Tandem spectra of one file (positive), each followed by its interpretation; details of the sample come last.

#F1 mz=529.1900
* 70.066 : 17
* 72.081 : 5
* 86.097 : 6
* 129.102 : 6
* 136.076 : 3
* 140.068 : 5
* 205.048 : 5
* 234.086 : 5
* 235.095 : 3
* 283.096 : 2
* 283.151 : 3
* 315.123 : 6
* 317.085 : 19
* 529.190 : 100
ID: Low-mass fragments fit 86.097 C5H12N+, 72.081 C4H10N+, 70.066 C4H8N+. No confident formula. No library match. Elutes at 112 s.

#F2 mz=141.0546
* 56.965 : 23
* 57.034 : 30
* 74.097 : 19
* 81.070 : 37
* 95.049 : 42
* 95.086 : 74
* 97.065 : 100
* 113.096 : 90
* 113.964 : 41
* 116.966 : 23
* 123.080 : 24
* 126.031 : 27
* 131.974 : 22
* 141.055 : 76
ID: Likely formula C7H8O3 ([M+H]+, ion C7H9O3+). Elutes at 100 s.

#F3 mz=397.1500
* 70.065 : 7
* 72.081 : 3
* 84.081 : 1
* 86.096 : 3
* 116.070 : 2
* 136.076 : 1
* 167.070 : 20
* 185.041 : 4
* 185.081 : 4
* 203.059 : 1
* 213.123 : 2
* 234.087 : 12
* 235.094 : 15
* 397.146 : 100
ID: Low-mass fragments fit 116.070 C5H10NO2+, 86.096 C5H12N+, 84.081 C5H10N+, 72.081 C4H10N+, 70.065 C4H8N+. No confident formula. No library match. Elutes at 104 s.

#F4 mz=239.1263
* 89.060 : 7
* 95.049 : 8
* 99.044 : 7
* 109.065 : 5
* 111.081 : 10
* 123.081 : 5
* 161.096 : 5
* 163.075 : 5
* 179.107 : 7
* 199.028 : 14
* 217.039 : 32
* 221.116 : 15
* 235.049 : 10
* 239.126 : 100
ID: Neutral losses: H2O to 221.116. Low-mass fragments fit 89.060 C4H9O2+. No confident formula. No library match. Elutes at 106 s.

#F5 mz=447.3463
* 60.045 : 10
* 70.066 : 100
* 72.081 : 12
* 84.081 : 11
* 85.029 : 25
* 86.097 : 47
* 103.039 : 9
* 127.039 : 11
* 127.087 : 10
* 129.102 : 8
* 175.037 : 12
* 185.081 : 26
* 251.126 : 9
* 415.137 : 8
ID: Low-mass fragments fit 103.039 C4H7O3+, 86.097 C5H12N+, 85.029 C4H5O2+, 84.081 C5H10N+, 72.081 C4H10N+, 70.066 C4H8N+, 60.045 C2H6NO+. No confident formula. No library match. Elutes at 106 s.

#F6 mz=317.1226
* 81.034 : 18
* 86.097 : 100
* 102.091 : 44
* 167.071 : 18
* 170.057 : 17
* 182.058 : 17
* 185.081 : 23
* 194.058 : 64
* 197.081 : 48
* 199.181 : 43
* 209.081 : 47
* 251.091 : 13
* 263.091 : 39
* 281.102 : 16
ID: Neutral losses: 2 H2O to 281.102, 3 H2O to 263.091, C5H8O4 to 185.081. Low-mass fragments fit 86.097 C5H12N+. No confident formula. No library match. Elutes at 102 s.

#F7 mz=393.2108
* 70.066 : 6 [C4H8N+]
* 86.097 : 12 [C5H12N+]
* 116.071 : 23 [C5H10NO2+]
* 117.074 : 2
* 120.081 : 2 [C8H10N+]
* 136.076 : 19 [C8H10NO+]
* 137.079 : 3
* 149.024 : 2 [C8H5O3+]
* 150.027 : 2 [C4H5N3NaO2+]
* 195.102 : 4 [C11H15O3+ (C6H15N4NaO2 lost)]
* 249.160 : 9 [C14H21N2O2+ (C3H9N2NaO3 lost)]
* 250.163 : 2
* 277.154 : 2 [C15H21N2O3+ (C2H9N2NaO2 lost)]
* 393.210 : 100 [C17H30N4NaO5+ precursor]
ID: Best ion formula, uncertain: C17H30N4NaO5+. The call may need more than this one scan. (p = 0.59). Elutes at 115 s.

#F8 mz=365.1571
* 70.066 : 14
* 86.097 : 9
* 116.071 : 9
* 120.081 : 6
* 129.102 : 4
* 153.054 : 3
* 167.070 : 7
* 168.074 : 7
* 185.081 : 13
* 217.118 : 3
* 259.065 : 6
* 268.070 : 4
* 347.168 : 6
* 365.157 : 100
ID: Low-mass fragments fit 120.081 C8H10N+, 116.071 C5H10NO2+, 86.097 C5H12N+, 70.066 C4H8N+. No confident formula. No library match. Elutes at 105 s.

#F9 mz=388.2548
* 87.044 : 4
* 89.060 : 100 [C4H9O2+ (*CCOCCO)]
* 133.086 : 60
* 177.112 : 17 [C8H17O4+ (*CCOCCOCCOCCO)]
* 371.228 : 18 [C16H35O9+ (NH3 lost)]
ID: [M+NH4]+ of C16H34O9, probably Octaethylene glycol, OCCOCCOCCOCCOCCOCCOCCOCCO. Class: Organooxygen compounds. (p = 0.75). Elutes at 114 s.
Ranked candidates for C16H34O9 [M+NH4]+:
- Octaethylene glycol, OCCOCCOCCOCCOCCOCCOCCOCCO, p=75%
- other, p=25%

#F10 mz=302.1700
* 72.081 : 18 [C4H10N+]
* 74.097 : 7 [C4H12N+]
* 75.056 : 9 [C2H7N2O+]
* 86.060 : 22 [C4H8NO+]
* 86.097 : 74 [C5H12N+]
* 95.049 : 10 [C6H7O+]
* 99.044 : 8 [C5H7O2+]
* 114.055 : 32 [C5H8NO2+ (C8H16N2O3 lost)]
* 132.102 : 45 [C6H14NO2+ (C7H10N2O3 lost)]
* 143.118 : 100 [C7H15N2O+ (C6H9NO4 lost)]
* 171.113 : 16 [C8H15N2O2+ (C5H9NO3 lost)]
* 189.124 : 67 [C8H17N2O3+ (C5H7NO2 lost)]
* 267.122 : 9
* 284.160 : 7 [C13H22N3O4+ (H2O lost)]
ID: Likely formula C13H23N3O5 ([M+H]+, ion C13H24N3O5+). (p = 0.72). Elutes at 115 s.

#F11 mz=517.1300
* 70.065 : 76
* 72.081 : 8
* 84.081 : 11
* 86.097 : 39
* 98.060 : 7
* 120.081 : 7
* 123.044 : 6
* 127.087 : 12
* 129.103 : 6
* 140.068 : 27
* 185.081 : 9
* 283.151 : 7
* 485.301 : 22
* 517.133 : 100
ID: Low-mass fragments fit 129.103 C6H13N2O+, 120.081 C8H10N+, 86.097 C5H12N+, 84.081 C5H10N+, 72.081 C4H10N+, 70.065 C4H8N+. No confident formula. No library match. Elutes at 104 s.

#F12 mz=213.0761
* 93.070 : 17 [C7H9+ (C3H4O5 lost)]
* 95.049 : 15 [C6H7O+ (C4H6O4 lost)]
* 95.086 : 17 [C7H11+ (C3H2O5 lost)]
* 107.049 : 53 [C7H7O+ (C3H6O4 lost)]
* 107.086 : 20 [C8H11+ (C2H2O5 lost)]
* 135.044 : 19 [C8H7O2+ (C2H6O3 lost)]
* 135.081 : 42 [C9H11O+ (CH2O4 lost)]
* 140.047 : 72 [C7H8O3+•]
* 149.096 : 17
* 153.091 : 35
* 155.070 : 100 [C8H11O3+ (C2H2O2 lost)]
* 163.039 : 77 [C9H7O3+ (CH6O2 lost)]
* 167.070 : 41 [C9H11O3+ (CH2O2 lost)]
* 195.102 : 24
ID: [M+H]+ of C10H12O5; best candidate, uncertain: Danielone, COc1cc(C(=O)CO)cc(OC)c1O. (p = 0.65). Elutes at 98 s.
Ranked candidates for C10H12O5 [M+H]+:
- Danielone, COc1cc(C(=O)CO)cc(OC)c1O, p=65%
- other, p=35%

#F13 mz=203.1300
* 55.055 : 37 [C4H7+ (C6H12O4 lost)]
* 69.070 : 21 [C5H9+ (C5H10O4 lost)]
* 81.070 : 16 [C6H9+ (C4H10O4 lost)]
* 83.086 : 100 [C6H11+ (C4H8O4 lost)]
* 93.070 : 28 [C7H9+ (C3H10O4 lost)]
* 95.086 : 15 [C7H11+ (C3H8O4 lost)]
* 111.080 : 31 [C7H11O+ (C3H8O3 lost)]
* 123.080 : 80
* 129.139 : 14
* 141.091 : 26 [C8H13O2+ (C2H6O2 lost)]
* 151.076 : 67 [C9H11O2+ (CH8O2 lost)]
* 169.086 : 57 [C9H13O3+ (CH6O lost)]
* 187.097 : 70 [C9H15O4+ (CH4 lost)]
* 203.128 : 45 [C10H19O4+ precursor]
ID: Likely formula C10H18O4 ([M+H]+, ion C10H19O4+). (p = 0.78). Elutes at 107 s.

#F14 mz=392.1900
* 57.070 : 7 [C4H9+]
* 70.066 : 5
* 71.086 : 9 [C5H11+]
* 107.049 : 9 [C7H7O+]
* 120.081 : 5
* 135.080 : 6 [C9H11O+]
* 137.060 : 8 [C8H9O2+]
* 149.024 : 66 [C8H5O3+]
* 150.027 : 8
* 163.076 : 37 [C10H11O2+]
* 167.034 : 7 [C8H7O4+]
* 167.070 : 64 [C9H11O3+]
* 195.102 : 34 [C11H15O3+ (C6H15NO6 lost)]
* 213.112 : 100 [C11H17O4+ (C6H13NO5 lost)]
ID: Tentatively Dihydrosyringin, COc1cc(CCCO)cc(OC)c1OC1OC(CO)C(O)C(O)C1O or a related isomer (C17H26O9, [M+NH4]+). Class: Organooxygen compounds. (p = 0.61). Elutes at 103 s.
Ranked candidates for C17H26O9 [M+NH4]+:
- Dihydrosyringin, COc1cc(CCCO)cc(OC)c1OC1OC(CO)C(O)C(O)C1O, p=61%
- other, p=39%

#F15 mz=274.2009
* 69.070 : 14 [C5H9+]
* 70.066 : 6 [C4H8N+]
* 86.097 : 100 [C5H12N+ (C9H16O4 lost)]
* 95.049 : 6 [C6H7O+ (C8H21NO3 lost)]
* 99.044 : 5 [C5H7O2+ (C9H21NO2 lost)]
* 120.081 : 17 [C8H10N+ (C6H18O4 lost)]
* 135.117 : 4
* 140.082 : 3
* 153.091 : 6
* 197.103 : 14
* 211.133 : 5 [C12H19O3+ (C2H9NO lost)]
* 214.130 : 4
* 223.108 : 7
ID: Best ion formula, uncertain: C14H28NO4+. This scan alone may not settle the call. (p = 0.77). Elutes at 105 s.

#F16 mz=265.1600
* 55.055 : 6 [C4H7+]
* 72.081 : 100 [C4H10N+ (C7H15NO3S lost)]
* 120.081 : 12 [C8H10N+ (C3H15NO3S lost)]
* 166.086 : 16
ID: Best ion formula, uncertain: C11H25N2O3S+. (p = 0.57). Elutes at 107 s.

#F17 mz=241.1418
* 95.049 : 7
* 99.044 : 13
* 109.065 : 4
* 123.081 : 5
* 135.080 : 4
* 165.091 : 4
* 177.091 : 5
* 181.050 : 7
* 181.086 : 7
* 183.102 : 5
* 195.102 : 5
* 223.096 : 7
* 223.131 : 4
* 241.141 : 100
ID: Neutral losses: H2O to 223.131. No confident formula. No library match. Elutes at 99 s.

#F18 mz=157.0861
* 56.965 : 58
* 69.070 : 77 [C5H9+ (C3H4O3 lost)]
* 71.050 : 81 [C4H7O+ (C4H6O2 lost)]
* 93.070 : 56 [C7H9+ (CH2O2 + H2O lost)]
* 95.086 : 38 [C7H11+ (CH2O3 lost)]
* 97.008 : 34
* 97.065 : 71 [C6H9O+ (C2H4O2 lost)]
* 99.081 : 46 [C6H11O+ (C2H2O2 lost)]
* 106.992 : 36
* 111.081 : 69 [C7H11O+ (CH2O2 lost)]
* 121.101 : 83
* 125.003 : 100
* 139.075 : 56 [C8H11O2+ (H2O lost)]
* 139.112 : 45
ID: Likely formula C8H12O3 ([M+H]+, ion C8H13O3+). (p = 0.85). Elutes at 103 s.

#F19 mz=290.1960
* 72.081 : 43 [C4H10N+]
* 86.097 : 51 [C5H12N+]
* 95.049 : 49 [C6H7O+ (C8H21NO4 lost)]
* 99.044 : 59 [C5H7O2+ (C9H21NO3 lost)]
* 123.080 : 47
* 125.060 : 42 [C7H9O2+ (C7H19NO3 lost)]
* 139.039 : 50 [C7H7O3+ (C7H21NO2 lost)]
* 183.102 : 67
* 195.101 : 54 [C11H15O3+ (C3H13NO2 lost)]
* 209.118 : 45 [C12H17O3+ (C2H11NO2 lost)]
* 219.102 : 41
* 230.140 : 42 [C11H20NO4+ (C3H8O lost)]
* 237.113 : 100
* 255.123 : 63
ID: Best ion formula, uncertain: C14H28NO5+. This scan alone may not settle the call. (p = 0.75). Elutes at 114 s.

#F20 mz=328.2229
* 70.066 : 80 [C4H8N+]
* 72.081 : 19 [C4H10N+]
* 86.097 : 6 [C5H12N+]
* 89.060 : 3
* 116.071 : 4
* 120.081 : 5 [C8H10N+]
* 169.134 : 14 [C9H17N2O+ (C7H13NO3 lost)]
* 197.129 : 13 [C10H17N2O2+ (C6H13NO2 lost)]
* 229.155 : 100 [C11H21N2O3+ (C5H9NO lost)]
* 230.158 : 5
* 328.223 : 14 [C16H30N3O4+ precursor]
ID: Tentatively Diprotin B, CC(C)CC(NC(=O)C1CCCN1C(=O)C(N)C(C)C)C(=O)O or a related isomer (C16H29N3O4, [M+H]+). Class: Carboxylic acids and derivatives. (p = 0.52). Elutes at 114 s.
Ranked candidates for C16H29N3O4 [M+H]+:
- Diprotin B, CC(C)CC(NC(=O)C1CCCN1C(=O)C(N)C(C)C)C(=O)O, p=30%
- CCC(C)C(NC(=O)C1CCCN1C(=O)C(N)C(C)C)C(=O)O, p=11%
- other, p=59%

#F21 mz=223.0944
* 71.050 : 5 [C4H7O+ (C6H9NaO3 lost)]
* 95.049 : 9 [C6H7O+ (C4H9NaO3 lost)]
* 99.044 : 11 [C5H7O2+ (C5H9NaO2 lost)]
* 107.086 : 5 [C8H11+ (C2H5NaO4 lost)]
* 109.065 : 6 [C7H9O+ (C3H7NaO3 lost)]
* 123.080 : 8
* 135.081 : 5 [C9H11O+ (CH5NaO3 lost)]
* 155.975 : 5
* 159.969 : 5
* 163.112 : 8
* 165.091 : 10 [C10H13O2+ (H3NaO2 lost)]
* 205.085 : 8 [C10H14NaO3+ (H2O lost)]
* 205.122 : 8
* 223.095 : 100 [C10H16NaO4+ precursor]
ID: Best ion formula, uncertain: C10H16NaO4+. (p = 0.63). Elutes at 105 s.

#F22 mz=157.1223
* 56.965 : 83
* 69.070 : 81 [C5H9+ (C4H8O2 lost)]
* 71.050 : 68 [C4H7O+ (C5H10O lost)]
* 93.070 : 35 [C7H9+ (C2H8O2 lost)]
* 95.086 : 28 [C7H11+ (C2H6O2 lost)]
* 97.008 : 36
* 97.065 : 72 [C6H9O+ (C3H8O lost)]
* 99.081 : 30 [C6H11O+ (C3H6O lost)]
* 106.992 : 41
* 111.081 : 100 [C7H11O+ (C2H6O lost)]
* 121.101 : 66
* 125.003 : 100
* 139.075 : 49
* 139.112 : 36 [C9H15O+ (H2O lost)]
ID: Likely formula C9H16O2 ([M+H]+, ion C9H17O2+). (p = 0.94). Elutes at 107 s.

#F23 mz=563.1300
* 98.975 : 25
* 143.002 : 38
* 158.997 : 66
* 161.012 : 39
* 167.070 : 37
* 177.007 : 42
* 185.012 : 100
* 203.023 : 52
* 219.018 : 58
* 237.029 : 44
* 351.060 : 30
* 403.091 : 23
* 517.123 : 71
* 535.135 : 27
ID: Neutral losses: CO to 535.135, CH2O2 to 517.123. No confident formula. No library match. Elutes at 104 s.

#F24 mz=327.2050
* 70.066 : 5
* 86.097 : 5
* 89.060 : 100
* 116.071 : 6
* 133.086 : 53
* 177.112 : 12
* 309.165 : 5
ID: Low-mass fragments fit 116.071 C5H10NO2+, 89.060 C4H9O2+, 70.066 C4H8N+. No confident formula. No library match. Elutes at 103 s.

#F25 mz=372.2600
* 70.066 : 10
* 72.081 : 5
* 84.081 : 24
* 86.096 : 17
* 89.060 : 100 [C4H9O2+]
* 129.102 : 37
* 133.086 : 90
* 153.055 : 4 [C8H9O3+]
* 177.112 : 19 [C8H17O4+ (C8H21NO4 lost)]
* 185.080 : 8 [C9H13O4+ (C7H25NO4 lost)]
* 201.123 : 6
* 327.201 : 65 [C14H31O8+ (C2H7N lost)]
* 328.204 : 6
* 372.259 : 7 [C16H38NO8+ precursor]
ID: Best ion formula, uncertain: C16H38NO8+. Class: Organooxygen compounds. (p = 0.87). Elutes at 106 s.

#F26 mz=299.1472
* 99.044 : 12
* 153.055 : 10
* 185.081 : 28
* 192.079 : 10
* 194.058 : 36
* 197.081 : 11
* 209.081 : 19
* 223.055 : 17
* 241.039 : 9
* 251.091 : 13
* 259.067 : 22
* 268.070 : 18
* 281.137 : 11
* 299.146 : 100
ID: Neutral losses: H2O to 281.137. No confident formula. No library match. Elutes at 111 s.

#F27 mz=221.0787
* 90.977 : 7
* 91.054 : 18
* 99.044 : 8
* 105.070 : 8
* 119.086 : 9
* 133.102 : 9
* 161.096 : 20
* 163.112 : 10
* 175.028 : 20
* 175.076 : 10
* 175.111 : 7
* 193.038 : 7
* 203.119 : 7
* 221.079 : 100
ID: The ion is C10H14NaO4+. Another ion of the same compound would help confirm this. Elutes at 113 s.

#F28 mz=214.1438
* 93.070 : 33 [C7H9+ (C4H11NO3 lost)]
* 95.049 : 34 [C6H7O+ (C5H13NO2 lost)]
* 95.086 : 27 [C7H11+ (C4H9NO3 lost)]
* 107.049 : 75 [C7H7O+ (C4H13NO2 lost)]
* 107.086 : 38 [C8H11+ (C3H9NO3 lost)]
* 109.065 : 30 [C7H9O+ (C4H11NO2 lost)]
* 135.081 : 74 [C9H11O+ (C2H9NO2 lost)]
* 140.047 : 52 [C7H8O3+•]
* 153.091 : 51 [C9H13O2+ (C2H7NO lost)]
* 155.070 : 75 [C8H11O3+ (C3H9N lost)]
* 163.039 : 52
* 163.075 : 31
* 167.070 : 100
* 195.102 : 44
ID: Likely formula C11H16O3 ([M+NH4]+, ion C11H20NO3+). (p = 0.97). Elutes at 100 s.

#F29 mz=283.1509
* 86.096 : 1
* 89.060 : 16 [C4H9O2+ (C9H15NaO3 lost)]
* 99.044 : 1 [C5H7O2+ (C8H17NaO3 lost)]
* 133.086 : 7
* 149.096 : 1 [C10H13O+ (C3H11NaO4 lost)]
* 177.112 : 1 [C8H17O4+ (C5H7NaO lost)]
* 187.112 : 1 [C13H15O+ (H9NaO4 lost)]
* 225.110 : 6 [C10H18NaO4+ (C3H6O lost)]
* 241.038 : 1
* 247.133 : 2
* 259.049 : 1
* 265.104 : 1
* 265.141 : 5 [C13H22NaO4+ (H2O lost)]
* 283.151 : 100 [C13H24NaO5+ precursor]
ID: Best ion formula, uncertain: C13H24NaO5+. This scan alone may not settle the call. (p = 0.75). Elutes at 98 s.

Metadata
Source: Homo sapiens
Mass spectrometer: Q Exactive
Sample: extract: ethanol-water (9:1); material: oral cavity; clinical group: healthy; method: C18 positive ESI, Q Exactive
Dataset: Amerindians UrbanizationGradient
Repository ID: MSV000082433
